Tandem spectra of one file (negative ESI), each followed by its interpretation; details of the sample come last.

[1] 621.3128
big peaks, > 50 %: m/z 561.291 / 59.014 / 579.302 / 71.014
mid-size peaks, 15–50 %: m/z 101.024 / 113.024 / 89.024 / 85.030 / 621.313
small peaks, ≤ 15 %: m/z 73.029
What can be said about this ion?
The ion is C29H49O14-. (p = 0.91). CE 27.5.
Peak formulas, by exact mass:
59.014: C2H3O2-
71.014: C3H3O2-
73.029: C3H5O2-
85.030: C4H5O2-
89.024: C3H5O3-
101.024: C4H5O3-
113.024: C5H5O3-
621.313: precursor

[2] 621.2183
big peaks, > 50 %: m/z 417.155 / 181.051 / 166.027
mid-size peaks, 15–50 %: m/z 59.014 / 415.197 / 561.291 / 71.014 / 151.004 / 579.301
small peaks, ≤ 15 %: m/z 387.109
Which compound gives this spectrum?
C30H37O14-; most likely C30H38O14 as [M-H]-. No structure assigned. (p = 0.96). CE 27.5.
Peak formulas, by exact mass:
59.014: C2H3O2-
71.014: C3H3O2-
166.027: C8H6O4-•
181.051: C9H9O4-
387.109: C20H19O8-
Ranked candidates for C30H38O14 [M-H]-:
COc1cc(C2OCC3C(c4cc(OC)c(OC5OC(COC(C)=O)C(O)C(O)C5O)c(OC)c4)OCC23)cc(OC)c1O (0.26)
not listed (0.74)

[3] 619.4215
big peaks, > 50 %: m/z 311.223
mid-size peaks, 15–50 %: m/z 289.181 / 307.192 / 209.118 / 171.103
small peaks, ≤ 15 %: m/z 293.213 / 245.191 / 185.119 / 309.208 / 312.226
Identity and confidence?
Best ion formula, uncertain: C36H59O8-. (p = 0.81). CE 27.5.
Peak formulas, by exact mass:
171.103: C9H15O3-
185.119: C10H17O3-
209.118: C12H17O3-
289.181: C18H25O3-
293.213: C18H29O3-
307.192: C18H27O4-
309.208: C18H29O4-
311.223: C18H31O4-

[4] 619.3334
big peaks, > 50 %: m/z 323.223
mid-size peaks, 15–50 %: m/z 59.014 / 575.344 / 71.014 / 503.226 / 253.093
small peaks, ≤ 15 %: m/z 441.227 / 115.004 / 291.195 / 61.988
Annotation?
Precursor loses CO2 to 575.344. By mass alone: 115.004 C4H3O4-, 71.014 C3H3O2-, 59.014 C2H3O2-. CE 27.5.

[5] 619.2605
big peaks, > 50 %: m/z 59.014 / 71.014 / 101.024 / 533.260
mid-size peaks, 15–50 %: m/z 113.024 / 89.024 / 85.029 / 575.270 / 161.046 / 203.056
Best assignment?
C28H43O15-; most likely C28H44O15 as [M-H]-. No structure assigned. (p = 0.73). CE 27.5.
Peak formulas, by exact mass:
59.014: C2H3O2-
71.014: C3H3O2-
85.029: C4H5O2-
89.024: C3H5O3-
101.024: C4H5O3-
113.024: C5H5O3-
161.046: C6H9O5-
203.056: C8H11O6-
533.260: C25H41O12- (C3H2O3 lost)

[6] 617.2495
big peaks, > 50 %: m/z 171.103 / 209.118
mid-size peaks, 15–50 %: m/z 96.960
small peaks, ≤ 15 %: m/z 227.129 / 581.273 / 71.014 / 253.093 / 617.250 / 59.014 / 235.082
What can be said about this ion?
By mass alone: 71.014 C3H3O2-, 59.014 C2H3O2-. CE 27.5.

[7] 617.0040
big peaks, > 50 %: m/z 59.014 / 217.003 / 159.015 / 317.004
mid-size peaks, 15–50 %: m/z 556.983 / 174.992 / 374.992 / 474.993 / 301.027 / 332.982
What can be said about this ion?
Precursor loses C2H4O2 to 556.983. By mass alone: 59.014 C2H3O2-. CE 27.5.

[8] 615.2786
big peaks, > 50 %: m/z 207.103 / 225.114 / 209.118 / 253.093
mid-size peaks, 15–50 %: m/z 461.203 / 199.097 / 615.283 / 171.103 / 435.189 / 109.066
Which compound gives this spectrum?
By mass alone: 109.066 C7H9O-. CE 27.5.

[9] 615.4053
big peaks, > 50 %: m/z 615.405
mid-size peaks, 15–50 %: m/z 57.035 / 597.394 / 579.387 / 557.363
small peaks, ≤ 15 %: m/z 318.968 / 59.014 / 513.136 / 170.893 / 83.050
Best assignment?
C40H55O5-; most likely C40H56O5 as [M-H]-. No structure assigned. CE 27.5.

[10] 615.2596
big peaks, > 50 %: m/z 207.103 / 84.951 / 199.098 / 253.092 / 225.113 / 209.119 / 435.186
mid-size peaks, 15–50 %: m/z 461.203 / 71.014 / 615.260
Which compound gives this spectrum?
By mass alone: 71.014 C3H3O2-. CE 27.5.

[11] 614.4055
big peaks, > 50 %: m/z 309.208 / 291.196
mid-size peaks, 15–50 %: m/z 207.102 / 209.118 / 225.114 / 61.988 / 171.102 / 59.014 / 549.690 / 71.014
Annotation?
By mass alone: 71.014 C3H3O2-, 59.014 C2H3O2-. CE 27.5.

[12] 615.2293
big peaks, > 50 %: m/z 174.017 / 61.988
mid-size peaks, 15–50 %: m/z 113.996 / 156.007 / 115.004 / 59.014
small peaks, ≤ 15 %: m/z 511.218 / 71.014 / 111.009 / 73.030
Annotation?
Best ion formula, uncertain: C28H39O15-. (p = 0.77). CE 27.5.
Peak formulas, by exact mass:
59.014: C2H3O2-
71.014: C3H3O2-
73.030: C3H5O2-
111.009: C5H3O3-
113.996: C4H2O4-•
115.004: C4H3O4-
156.007: C6H4O5-•
174.017: C6H6O6-•

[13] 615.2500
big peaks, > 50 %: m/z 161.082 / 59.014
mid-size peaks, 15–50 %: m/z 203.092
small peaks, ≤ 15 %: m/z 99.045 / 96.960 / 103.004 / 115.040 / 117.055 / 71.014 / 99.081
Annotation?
By mass alone: 115.040 C5H7O3-, 103.004 C3H3O4-, 99.045 C5H7O2-, 59.014 C2H3O2-. CE 27.5.

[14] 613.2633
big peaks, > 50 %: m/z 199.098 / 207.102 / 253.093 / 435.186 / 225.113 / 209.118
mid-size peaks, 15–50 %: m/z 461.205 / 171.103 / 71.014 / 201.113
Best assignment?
Formula candidates: C27H42N4O10P-, score 0.13. By mass alone: 171.103 C9H15O3-, 71.014 C3H3O2-. CE 27.5.

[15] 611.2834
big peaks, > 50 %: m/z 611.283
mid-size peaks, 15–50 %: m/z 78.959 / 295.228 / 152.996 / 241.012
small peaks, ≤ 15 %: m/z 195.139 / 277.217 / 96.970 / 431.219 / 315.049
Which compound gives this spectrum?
Likely the lipid PI 18:1 (C27H49O13P, [M-H]-). (p = 0.72). CE 27.5.
Peak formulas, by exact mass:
78.959: O3P-
96.970: H2O4P-
152.996: C3H6O5P-
195.139: C12H19O2-
241.012: C6H10O8P-
315.049: C9H16O10P-
611.283: precursor

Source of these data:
Organism listed for the study: Boehmeria nivea
Instrument: Q Exactive
Title: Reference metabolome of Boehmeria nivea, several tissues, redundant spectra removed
